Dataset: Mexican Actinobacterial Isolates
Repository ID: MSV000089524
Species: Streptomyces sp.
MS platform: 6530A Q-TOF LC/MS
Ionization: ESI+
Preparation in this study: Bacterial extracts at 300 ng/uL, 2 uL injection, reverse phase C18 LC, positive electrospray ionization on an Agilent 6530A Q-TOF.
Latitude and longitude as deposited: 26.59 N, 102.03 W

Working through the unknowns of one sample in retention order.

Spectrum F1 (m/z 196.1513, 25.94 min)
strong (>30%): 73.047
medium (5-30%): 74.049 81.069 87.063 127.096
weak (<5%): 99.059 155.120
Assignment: Reads as siloxane background ion. Confidence 0.95.

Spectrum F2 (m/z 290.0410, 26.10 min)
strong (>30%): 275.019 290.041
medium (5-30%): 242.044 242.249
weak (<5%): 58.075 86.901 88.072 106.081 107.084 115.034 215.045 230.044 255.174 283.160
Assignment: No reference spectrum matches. Candidate ion formulas, none certain: C10H13NO7P+, score 0.15; C8H14NNaO7P+, score 0.08.

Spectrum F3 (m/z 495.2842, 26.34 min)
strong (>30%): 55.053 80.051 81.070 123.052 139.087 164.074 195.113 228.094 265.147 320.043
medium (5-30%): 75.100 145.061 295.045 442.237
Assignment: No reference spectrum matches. Formula: undetermined. By mass alone: 80.051 C5H6N+, 55.053 C4H7+.

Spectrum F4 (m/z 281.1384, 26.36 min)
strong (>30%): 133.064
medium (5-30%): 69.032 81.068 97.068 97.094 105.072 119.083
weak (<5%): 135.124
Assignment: Tentative composition C15H21O5+. Confidence 0.59.
Peak formulas, by exact mass: 69.032 = C4H5O+ | 81.068 = C6H9+ | 133.064 = C9H9O+ (C6H12O4 lost)

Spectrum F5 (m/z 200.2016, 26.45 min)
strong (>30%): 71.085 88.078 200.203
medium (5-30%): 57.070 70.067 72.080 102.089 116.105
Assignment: Composition C12H26NO+; not identified further. Class: Fatty Acyls. Confidence 1.00.
Peak formulas, by exact mass: 57.070 = C4H9+ (C8H17NO lost) | 70.067 = C4H8N+ (C8H18O lost) | 71.085 = C5H11+ (C7H15NO lost) | 72.080 = C4H10N+ (C8H16O lost) | 116.105 = C6H14NO+ (C6H12 lost)

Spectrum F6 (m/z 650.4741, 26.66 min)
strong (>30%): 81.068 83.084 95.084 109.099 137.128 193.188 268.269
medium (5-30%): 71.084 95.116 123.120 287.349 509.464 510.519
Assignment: Tentative composition C34H69NO8P+. Some main peaks are unassigned, so the spectrum may be mixed.

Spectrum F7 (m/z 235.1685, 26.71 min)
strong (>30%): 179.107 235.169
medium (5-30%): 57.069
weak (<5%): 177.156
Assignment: C15H23O2+; most likely C15H22O2 as [M+H]+. No structure assigned. Confidence 0.78.
Candidates for C15H22O2 [M+H]+, with the chance of each: 3,5-Ditert-butyl-4-hydroxybenzaldehyde, CC(C)(C)c1cc(C=O)cc(C(C)(C)C)c1O: 26% | something else: 74%
Peak formulas, by exact mass: 57.069 = C4H9+ (C11H14O2 lost) | 179.107 = C11H15O2+ (C4H8 lost) | 235.169 = C15H23O2+ (precursor)

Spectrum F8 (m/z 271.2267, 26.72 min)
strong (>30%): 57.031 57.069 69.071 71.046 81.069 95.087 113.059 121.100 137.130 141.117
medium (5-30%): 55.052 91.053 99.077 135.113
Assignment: Tentative composition C16H31O3+. This scan alone may not settle the call. Confidence 0.77.
Candidates for C16H30O3 [M+H]+, with the chance of each: Malyngolide, CCCCCCCCCC1(CO)CCC(C)C(=O)O1: 5% | 10-keto palmitic acid, CCCCCCC(=O)CCCCCCCCC(=O)O: 3% | something else: 92%
Peak formulas, by exact mass: 55.052 = C4H7+ | 57.069 = C4H9+ | 69.071 = C5H9+ | 81.069 = C6H9+ (C10H22O3 lost) | 91.053 = C7H7+ (C9H24O3 lost) | 95.087 = C7H11+ (C9H20O3 lost) | 113.059 = C6H9O2+ (C10H22O lost) | 121.100 = C9H13+ (C7H18O3 lost)

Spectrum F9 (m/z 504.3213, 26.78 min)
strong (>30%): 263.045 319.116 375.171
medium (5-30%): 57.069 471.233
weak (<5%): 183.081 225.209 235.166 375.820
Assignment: [M+NH4]+ of C29H43O4P; best candidate, uncertain: CC(C)(C)c1cc2c(c(C(C)(C)C)c1)OP(=O)(O)Oc1c(cc(C(C)(C)C)cc1C(C)(C)C)C2. This scan alone may not settle the call. Confidence 0.57.
Candidates for C29H43O4P [M+NH4]+, with the chance of each: CC(C)(C)c1cc2c(c(C(C)(C)C)c1)OP(=O)(O)Oc1c(cc(C(C)(C)C)cc1C(C)(C)C)C2: 57% | something else: 43%
Peak formulas, by exact mass: 57.069 = C4H9+ | 183.081 = C13H11O+ | 263.045 = C13H12O4P+ | 375.171 = C21H28O4P+ (C8H19N lost)

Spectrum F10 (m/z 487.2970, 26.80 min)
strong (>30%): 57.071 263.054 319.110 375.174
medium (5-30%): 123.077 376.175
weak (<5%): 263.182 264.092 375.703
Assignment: C29H44O4P+; most likely C29H43O4P as [M+H]+. No structure assigned. Class: Organic phosphoric acids and derivatives. This scan alone may not settle the call. Confidence 0.88.
Candidates for C29H43O4P [M+H]+, with the chance of each: CC(C)(C)c1cc2c(c(C(C)(C)C)c1)OP(=O)(O)Oc1c(cc(C(C)(C)C)cc1C(C)(C)C)C2: 43% | CC(C)(C)c1ccc2c(C(C)(C)C)c1Cc1c(C(C)(C)C)ccc(c1C(C)(C)C)OP(=O)(O)O2: 3% | COP1(=O)Oc2c(cc(C(C)(C)C)cc2C(C)(C)C)-c2cc(C(C)(C)C)cc(C(C)(C)C)c2O1: 3% | CC(C)(C)c1cc2c(c(C(C)(C)C)c1)Cc1c(cc(C(C)(C)C)cc1C(C)(C)C)OP(=O)(O)O2: 3% | something else: 48%
Peak formulas, by exact mass: 57.071 = C4H9+ | 319.110 = C17H20O4P+ (C12H24 lost) | 375.174 = C21H28O4P+ (C8H16 lost)

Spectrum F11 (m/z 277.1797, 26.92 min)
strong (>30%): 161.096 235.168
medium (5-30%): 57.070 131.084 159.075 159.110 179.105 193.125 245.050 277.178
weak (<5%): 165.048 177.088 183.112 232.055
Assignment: C17H25O3+; most likely C17H24O3 as [M+H]+. No structure assigned. Confidence 0.85.
Candidates for C17H24O3 [M+H]+, with the chance of each: (2,6-ditert-butyl-4-formylphenyl) acetate, CC(=O)Oc1c(C(C)(C)C)cc(C=O)cc1C(C)(C)C: 6% | (2,4-ditert-butyl-6-formylphenyl) acetate, CC(=O)Oc1c(C=O)cc(C(C)(C)C)cc1C(C)(C)C: 4% | (3,6-ditert-butyl-2-formylphenyl) acetate, CC(=O)Oc1c(C(C)(C)C)ccc(C(C)(C)C)c1C=O: 4% | something else: 86%
Peak formulas, by exact mass: 57.070 = C4H9+ | 131.084 = C10H11+ (C7H14O3 lost) | 161.096 = C11H13O+ (C6H12O2 lost) | 179.105 = C11H15O2+ (C6H10O lost) | 235.168 = C15H23O2+ (C2H2O lost) | 277.178 = C17H25O3+ (precursor)

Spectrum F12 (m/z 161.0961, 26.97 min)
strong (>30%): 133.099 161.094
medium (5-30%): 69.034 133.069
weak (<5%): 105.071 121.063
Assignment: C11H13O+; most likely C11H12O as [M+H]+. No structure assigned.

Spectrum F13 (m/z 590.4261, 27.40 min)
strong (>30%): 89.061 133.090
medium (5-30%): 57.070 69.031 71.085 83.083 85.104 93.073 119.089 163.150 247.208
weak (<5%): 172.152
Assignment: Tentative composition C31H60NO9+. Confidence 0.74.
Peak formulas, by exact mass: 57.070 = C4H9+ | 71.085 = C5H11+ | 247.208 = C17H27O+

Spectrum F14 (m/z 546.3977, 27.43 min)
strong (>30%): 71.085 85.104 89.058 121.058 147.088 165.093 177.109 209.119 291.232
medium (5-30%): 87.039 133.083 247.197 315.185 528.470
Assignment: Tentative composition C29H56NO8+. Confidence 0.74.
Peak formulas, by exact mass: 71.085 = C5H11+ | 165.093 = C10H13O2+ | 209.119 = C12H17O3+ | 291.232 = C19H31O2+

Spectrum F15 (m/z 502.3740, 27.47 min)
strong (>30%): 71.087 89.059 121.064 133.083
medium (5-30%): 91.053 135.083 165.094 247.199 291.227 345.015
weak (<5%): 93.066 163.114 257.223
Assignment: C27H52NO7+; most likely C27H48O7 as [M+NH4]+. No structure assigned. Confidence 0.85.
Candidates for C27H48O7 [M+NH4]+, with the chance of each: CCCCCCCCCc1ccc(OCCOCCOCCOCCOCCOCCO)cc1: 47% | CCCCCCC(C)(C)c1ccc(OCCOCCOCCOCCOCCOCCO)cc1: 6% | CCCCCCCCCc1ccccc1OCCOCCOCCOCCOCCOCCO: 3% | something else: 44%
Peak formulas, by exact mass: 71.087 = C5H11+ | 91.053 = C7H7+ | 121.064 = C8H9O+

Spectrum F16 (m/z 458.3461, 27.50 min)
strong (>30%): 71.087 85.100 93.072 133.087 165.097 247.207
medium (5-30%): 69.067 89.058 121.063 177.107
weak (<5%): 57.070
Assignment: Tentative composition C25H48NO6+. Some main peaks are unassigned, so the spectrum may be mixed.

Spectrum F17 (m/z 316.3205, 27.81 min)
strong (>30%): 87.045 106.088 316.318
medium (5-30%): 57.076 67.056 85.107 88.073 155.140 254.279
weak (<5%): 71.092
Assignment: Composition C19H42NO2+; not identified further. This scan alone may not settle the call. Confidence 0.96.
Candidates for C19H38O2 [M+NH4]+, with the chance of each: FA 19:0, CCCCCCCCCCCCCCCCCCC(=O)O: 30% | something else: 70%
Peak formulas, by exact mass: 87.045 = C4H7O2+ | 106.088 = C4H12NO2+ | 316.318 = C19H42NO2+ (precursor)

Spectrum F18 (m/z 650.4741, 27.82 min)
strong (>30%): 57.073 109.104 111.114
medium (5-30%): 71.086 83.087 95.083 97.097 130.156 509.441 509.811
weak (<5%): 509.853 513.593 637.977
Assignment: Tentative composition C34H69NO8P+. This scan alone may not settle the call. Some main peaks are unassigned, so the spectrum may be mixed.

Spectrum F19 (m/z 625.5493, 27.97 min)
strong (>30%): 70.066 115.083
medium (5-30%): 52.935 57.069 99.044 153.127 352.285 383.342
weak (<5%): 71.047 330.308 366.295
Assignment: C37H73N2O5+; most likely C37H72N2O5 as [M+H]+. No structure assigned. Class: Carboxylic acids and derivatives. Confidence 0.74.
Candidates for C37H72N2O5 [M+H]+, with the chance of each: 5-amino-2-(9-decanoyloxydocosanoylamino)pentanoic acid, CCCCCCCCCCCCCC(CCCCCCCC(=O)NC(CCCN)C(=O)O)OC(=O)CCCCCCCCC: 9% | 5-amino-2-(9-undecanoyloxyhenicosanoylamino)pentanoic acid, CCCCCCCCCCCCC(CCCCCCCC(=O)NC(CCCN)C(=O)O)OC(=O)CCCCCCCCCC: 6% | 5-amino-2-(7-docosanoyloxydecanoylamino)pentanoic acid, CCCCCCCCCCCCCCCCCCCCCC(=O)OC(CCC)CCCCCC(=O)NC(CCCN)C(=O)O: 6% | 5-amino-2-(9-dodecanoyloxyicosanoylamino)pentanoic acid, CCCCCCCCCCCC(=O)OC(CCCCCCCCCCC)CCCCCCCC(=O)NC(CCCN)C(=O)O: 5% | CCCCCCCCCCCCCCCC(=O)OC(CCCCCCCCCCCCC)CC(=O)NC(CCCN)C(=O)O: 4% | something else: 70%
Peak formulas, by exact mass: 57.069 = C4H9+ | 70.066 = C4H8N+ | 99.044 = C5H7O2+ | 153.127 = C10H17O+ | 352.285 = C21H38NO3+

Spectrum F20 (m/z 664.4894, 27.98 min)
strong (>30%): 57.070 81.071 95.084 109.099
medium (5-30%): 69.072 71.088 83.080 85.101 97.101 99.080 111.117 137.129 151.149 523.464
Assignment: Composition C35H71NO8P+; not identified further. Class: Glycerophospholipids. This scan alone may not settle the call. Confidence 0.92.
Peak formulas, by exact mass: 57.070 = C4H9+ | 81.071 = C6H9+ | 85.101 = C6H13+ | 95.084 = C7H11+ | 97.101 = C7H13+ | 99.080 = C6H11O+ | 109.099 = C8H13+ | 111.117 = C8H15+ | 151.149 = C11H19+

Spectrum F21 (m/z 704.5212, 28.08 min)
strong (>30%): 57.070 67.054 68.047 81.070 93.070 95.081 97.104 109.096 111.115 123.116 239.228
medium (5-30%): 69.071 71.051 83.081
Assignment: Composition C38H75NO8P+; not identified further.

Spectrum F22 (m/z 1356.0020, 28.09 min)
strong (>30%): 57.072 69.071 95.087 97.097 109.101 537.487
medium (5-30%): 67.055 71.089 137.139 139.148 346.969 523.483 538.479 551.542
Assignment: Composition C72H145N2O16P2+; not identified further. Class: Glycerophospholipids. This ion alone may not settle the call. Confidence 0.98.
Peak formulas, by exact mass: 57.072 = C4H9+ | 67.055 = C5H7+ | 69.071 = C5H9+ | 95.087 = C7H11+ | 109.101 = C8H13+ | 139.148 = C10H19+

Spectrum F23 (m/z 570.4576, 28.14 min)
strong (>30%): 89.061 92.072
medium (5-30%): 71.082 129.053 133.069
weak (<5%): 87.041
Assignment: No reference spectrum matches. Formula: undetermined. By mass alone: 92.072 C3H10NO2+, 89.061 C4H9O2+.

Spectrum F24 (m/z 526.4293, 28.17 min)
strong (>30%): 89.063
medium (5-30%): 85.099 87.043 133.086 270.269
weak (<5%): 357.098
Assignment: C27H60NO8+; most likely C27H56O8 as [M+NH4]+. No structure assigned. Some main peaks are unassigned, so the spectrum may be mixed.

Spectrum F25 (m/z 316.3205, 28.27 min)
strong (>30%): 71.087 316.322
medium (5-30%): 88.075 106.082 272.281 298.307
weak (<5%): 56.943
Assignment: Composition C19H42NO2+; not identified further.

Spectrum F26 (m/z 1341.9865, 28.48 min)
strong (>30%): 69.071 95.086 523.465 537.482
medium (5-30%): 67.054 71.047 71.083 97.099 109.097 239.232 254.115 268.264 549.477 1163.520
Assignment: Tentative composition C74H137N2O18+.

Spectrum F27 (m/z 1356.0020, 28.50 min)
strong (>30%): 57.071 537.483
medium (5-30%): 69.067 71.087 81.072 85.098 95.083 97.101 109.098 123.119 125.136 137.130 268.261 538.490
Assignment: Composition C72H145N2O16P2+; not identified further. This ion alone may not settle the call.

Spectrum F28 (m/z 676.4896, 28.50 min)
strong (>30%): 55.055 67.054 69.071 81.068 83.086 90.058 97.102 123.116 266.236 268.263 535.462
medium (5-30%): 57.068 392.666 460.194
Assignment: Probably PE 31:1, C36H70NO8P, as [M+H]+. This scan alone may not settle the call. Confidence 0.81.
Peak formulas, by exact mass: 55.055 = C4H7+ | 67.054 = C5H7+ | 69.071 = C5H9+ | 81.068 = C6H9+ | 83.086 = C6H11+ | 97.102 = C7H13+ | 123.116 = C9H15+ | 268.263 = C17H34NO+

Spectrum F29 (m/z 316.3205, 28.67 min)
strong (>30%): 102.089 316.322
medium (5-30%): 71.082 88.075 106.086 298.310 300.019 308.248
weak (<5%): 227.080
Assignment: C19H42NO2+; most likely C19H41NO2 as [M+H]+. No structure assigned.
